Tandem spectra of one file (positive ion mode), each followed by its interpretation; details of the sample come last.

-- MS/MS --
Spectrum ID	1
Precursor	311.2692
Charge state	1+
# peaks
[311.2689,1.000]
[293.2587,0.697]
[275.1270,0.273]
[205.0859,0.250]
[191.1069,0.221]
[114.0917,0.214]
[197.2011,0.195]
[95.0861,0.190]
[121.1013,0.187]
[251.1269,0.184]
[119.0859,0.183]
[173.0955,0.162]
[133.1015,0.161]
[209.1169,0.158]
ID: Best ion formula, uncertain: C18H35N2O2+. A better scan would help confirm this. RT = 7.8 min

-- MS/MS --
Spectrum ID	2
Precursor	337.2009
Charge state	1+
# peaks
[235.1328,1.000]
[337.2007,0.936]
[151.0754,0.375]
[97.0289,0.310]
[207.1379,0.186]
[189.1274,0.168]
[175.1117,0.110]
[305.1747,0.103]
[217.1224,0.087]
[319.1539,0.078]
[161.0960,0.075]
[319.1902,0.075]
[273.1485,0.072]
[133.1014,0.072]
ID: C19H29O5+; most likely C19H28O5 as [M+H]+. No structure assigned. RT = 7.8 min.
Assigned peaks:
337.2007 C19H29O5+ precursor
273.1485 C17H21O3+ loss of C2H8O2
235.1328 C14H19O3+
217.1224 C14H17O2+
207.1379 C13H19O2+
189.1274 C13H17O+
175.1117 C12H15O+
161.0960 C11H13O+
151.0754 C9H11O2+
97.0289 C5H5O2+

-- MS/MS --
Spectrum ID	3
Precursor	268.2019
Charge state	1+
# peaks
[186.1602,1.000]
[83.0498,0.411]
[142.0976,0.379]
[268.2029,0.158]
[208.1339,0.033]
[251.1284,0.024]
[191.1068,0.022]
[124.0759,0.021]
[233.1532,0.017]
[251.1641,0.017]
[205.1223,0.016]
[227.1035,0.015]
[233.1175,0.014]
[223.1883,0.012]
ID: Best ion formula, uncertain: C14H26N3O2+. RT = 7.9 min.
Assigned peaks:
268.2029 C14H26N3O2+ precursor
186.1602 C9H20N3O+ loss of C5H6O
142.0976 C6H12N3O+
83.0498 C5H7O+

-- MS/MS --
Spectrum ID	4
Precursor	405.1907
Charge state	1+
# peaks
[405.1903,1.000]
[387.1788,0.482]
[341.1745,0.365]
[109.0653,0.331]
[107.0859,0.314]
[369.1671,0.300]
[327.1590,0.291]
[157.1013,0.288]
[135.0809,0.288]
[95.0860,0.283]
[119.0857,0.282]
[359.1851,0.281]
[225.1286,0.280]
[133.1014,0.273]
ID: C22H29O7+; most likely C22H28O7 as [M+H]+. No structure assigned. RT = 7.9 min.
Assigned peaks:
405.1903 C22H29O7+ precursor
225.1286 C16H17O+
157.1013 C12H13+
135.0809 C9H11O+
119.0857 C9H11+
109.0653 C7H9O+
107.0859 C8H11+
95.0860 C7H11+

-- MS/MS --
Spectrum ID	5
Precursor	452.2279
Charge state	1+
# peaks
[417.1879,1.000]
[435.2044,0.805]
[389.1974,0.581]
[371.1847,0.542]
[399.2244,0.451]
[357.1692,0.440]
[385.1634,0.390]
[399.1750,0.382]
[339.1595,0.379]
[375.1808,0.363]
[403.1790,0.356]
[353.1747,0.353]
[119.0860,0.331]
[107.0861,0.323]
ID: Ion formula C23H34NO8+; adduct and structure open. RT = 7.9 min.
Assigned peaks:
389.1974 C22H29O6+ loss of CH5NO2
375.1808 C21H27O6+ loss of C2H7NO2
339.1595 C21H23O4+
119.0860 C9H11+
107.0861 C8H11+

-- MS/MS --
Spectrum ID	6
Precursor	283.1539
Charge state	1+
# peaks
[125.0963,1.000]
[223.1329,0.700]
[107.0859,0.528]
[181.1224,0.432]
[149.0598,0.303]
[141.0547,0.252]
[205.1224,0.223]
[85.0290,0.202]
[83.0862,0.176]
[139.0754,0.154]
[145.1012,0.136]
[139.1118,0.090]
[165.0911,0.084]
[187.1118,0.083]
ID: C15H23O5+; most likely C15H22O5 as [M+H]+. No structure assigned. RT = 7.9 min.
Assigned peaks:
223.1329 C13H19O3+ loss of C2H4O2
205.1224 C13H17O2+ loss of C2H6O3
187.1118 C13H15O+ loss of C2H8O4
181.1224 C11H17O2+
165.0911 C10H13O2+
149.0598 C9H9O2+
141.0547 C7H9O3+
139.1118 C9H15O+
139.0754 C8H11O2+
125.0963 C8H13O+
107.0859 C8H11+
85.0290 C4H5O2+
83.0862 C6H11+

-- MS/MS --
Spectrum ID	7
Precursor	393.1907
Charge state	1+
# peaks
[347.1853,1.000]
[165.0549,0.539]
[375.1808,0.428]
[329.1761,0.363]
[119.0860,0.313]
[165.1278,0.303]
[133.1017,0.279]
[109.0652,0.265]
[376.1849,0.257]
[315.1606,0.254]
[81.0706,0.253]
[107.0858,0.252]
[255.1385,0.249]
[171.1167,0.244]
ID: C21H29O7+; most likely C21H28O7 as [M+H]+. No structure assigned. RT = 7.9 min.
Assigned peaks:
375.1808 C21H27O6+ loss of H2O
329.1761 C20H25O4+ loss of CH2O2 + H2O
315.1606 C19H23O4+ loss of C2H6O3
255.1385 C17H19O2+
171.1167 C13H15+
165.1278 C11H17O+
165.0549 C9H9O3+
119.0860 C9H11+
109.0652 C7H9O+
107.0858 C8H11+
81.0706 C6H9+

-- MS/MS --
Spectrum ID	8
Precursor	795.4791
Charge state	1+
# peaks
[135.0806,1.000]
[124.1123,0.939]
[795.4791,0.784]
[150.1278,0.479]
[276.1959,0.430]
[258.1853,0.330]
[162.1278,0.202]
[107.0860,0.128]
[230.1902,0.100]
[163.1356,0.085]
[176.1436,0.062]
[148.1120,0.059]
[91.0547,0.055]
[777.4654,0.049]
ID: Fragments with one fitting formula: 162.1278 C11H16N+, 150.1278 C10H16N+, 135.0806 C9H11O+, 124.1123 C8H14N+, 107.0860 C8H11+, 91.0547 C7H7+. Formula: undetermined. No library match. RT = 7.9 min

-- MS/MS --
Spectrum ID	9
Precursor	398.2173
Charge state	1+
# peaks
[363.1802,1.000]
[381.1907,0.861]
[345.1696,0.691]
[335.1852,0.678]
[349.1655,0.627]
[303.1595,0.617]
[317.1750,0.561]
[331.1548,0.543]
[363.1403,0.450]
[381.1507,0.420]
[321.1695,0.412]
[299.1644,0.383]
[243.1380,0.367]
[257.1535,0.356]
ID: C20H32NO7+; most likely C20H28O7 as [M+NH4]+. No structure assigned. RT = 8.0 min.
Assigned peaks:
349.1655 C19H25O6+ loss of CH7NO
331.1548 C19H23O5+ loss of CH9NO2
317.1750 C19H25O4+ loss of CH7NO3
303.1595 C18H23O4+ loss of C2H9NO3
299.1644 C19H23O3+ loss of CH9NO4

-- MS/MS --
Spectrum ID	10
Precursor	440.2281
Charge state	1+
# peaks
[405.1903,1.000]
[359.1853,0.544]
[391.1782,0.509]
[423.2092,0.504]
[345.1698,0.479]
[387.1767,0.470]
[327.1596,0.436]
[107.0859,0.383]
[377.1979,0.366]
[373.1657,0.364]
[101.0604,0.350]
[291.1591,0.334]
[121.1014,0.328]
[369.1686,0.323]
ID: C22H34NO8+; most likely C22H30O8 as [M+NH4]+. No structure assigned. RT = 8.0 min.
Assigned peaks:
377.1979 C21H29O6+ loss of CH5NO2
373.1657 C21H25O6+ loss of CH9NO2
345.1698 C20H25O5+ loss of C2H9NO3
327.1596 C20H23O4+
291.1591 C17H23O4+
121.1014 C9H13+
107.0859 C8H11+
101.0604 C5H9O2+

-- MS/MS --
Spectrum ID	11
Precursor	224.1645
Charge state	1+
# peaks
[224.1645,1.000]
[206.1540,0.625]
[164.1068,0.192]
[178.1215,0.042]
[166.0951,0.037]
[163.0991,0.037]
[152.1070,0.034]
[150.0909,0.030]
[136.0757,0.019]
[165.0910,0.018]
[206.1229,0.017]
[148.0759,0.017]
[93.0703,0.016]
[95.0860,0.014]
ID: C13H22NO2+; most likely C13H21NO2 as [M+H]+. No structure assigned. RT = 8.0 min.
Assigned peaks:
224.1645 C13H22NO2+ precursor
206.1540 C13H20NO+ loss of H2O
164.1068 C10H14NO+ loss of C3H8O
152.1070 C9H14NO+ loss of C4H8O

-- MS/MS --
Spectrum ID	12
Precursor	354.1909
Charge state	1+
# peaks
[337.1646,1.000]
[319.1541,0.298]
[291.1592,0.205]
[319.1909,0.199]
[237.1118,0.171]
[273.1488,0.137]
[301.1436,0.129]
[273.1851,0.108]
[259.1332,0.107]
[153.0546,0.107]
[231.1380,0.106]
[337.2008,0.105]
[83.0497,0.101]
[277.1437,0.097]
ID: C18H28NO6+; most likely C18H24O6 as [M+NH4]+. No structure assigned. RT = 8.1 min

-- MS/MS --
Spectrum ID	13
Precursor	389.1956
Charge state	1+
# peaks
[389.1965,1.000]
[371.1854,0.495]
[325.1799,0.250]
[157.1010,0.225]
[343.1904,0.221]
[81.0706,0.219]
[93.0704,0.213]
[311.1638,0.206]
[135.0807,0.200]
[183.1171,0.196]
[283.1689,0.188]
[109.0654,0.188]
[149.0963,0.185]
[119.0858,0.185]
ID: Ion formula C22H29O6+; adduct and structure open. RT = 8.1 min.
Assigned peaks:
389.1965 C22H29O6+ precursor
183.1171 C14H15+
157.1010 C12H13+
149.0963 C10H13O+
135.0807 C9H11O+
119.0858 C9H11+
109.0654 C7H9O+
93.0704 C7H9+
81.0706 C6H9+

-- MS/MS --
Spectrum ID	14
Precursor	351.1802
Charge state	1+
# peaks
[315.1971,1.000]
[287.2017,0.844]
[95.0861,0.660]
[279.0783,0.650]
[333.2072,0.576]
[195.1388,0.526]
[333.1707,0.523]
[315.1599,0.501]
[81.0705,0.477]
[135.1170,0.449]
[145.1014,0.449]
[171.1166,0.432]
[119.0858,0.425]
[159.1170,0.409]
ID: C19H27O6+; most likely C19H26O6 as [M+H]+. No structure assigned. RT = 8.1 min.
Assigned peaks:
333.1707 C19H25O5+ loss of H2O
315.1599 C19H23O4+ loss of 2 H2O
195.1388 C12H19O2+
171.1166 C13H15+
159.1170 C12H15+
135.1170 C10H15+
119.0858 C9H11+
95.0861 C7H11+
81.0705 C6H9+

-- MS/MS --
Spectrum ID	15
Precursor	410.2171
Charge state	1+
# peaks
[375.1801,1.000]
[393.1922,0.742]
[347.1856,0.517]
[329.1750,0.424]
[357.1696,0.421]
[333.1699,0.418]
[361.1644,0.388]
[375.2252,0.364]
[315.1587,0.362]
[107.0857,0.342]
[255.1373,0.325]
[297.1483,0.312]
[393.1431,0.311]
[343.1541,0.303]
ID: C21H32NO7+; most likely C21H28O7 as [M+NH4]+. No structure assigned. RT = 8.1 min.
Assigned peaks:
393.1922 C21H29O7+ loss of NH3
347.1856 C20H27O5+ loss of CH5NO2
333.1699 C19H25O5+ loss of C2H7NO2
329.1750 C20H25O4+ loss of CH7NO3
107.0857 C8H11+

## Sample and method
Instrument: Q Exactive
Preparation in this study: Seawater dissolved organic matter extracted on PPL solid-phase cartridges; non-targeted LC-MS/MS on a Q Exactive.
Run type: pooled QC
Dataset: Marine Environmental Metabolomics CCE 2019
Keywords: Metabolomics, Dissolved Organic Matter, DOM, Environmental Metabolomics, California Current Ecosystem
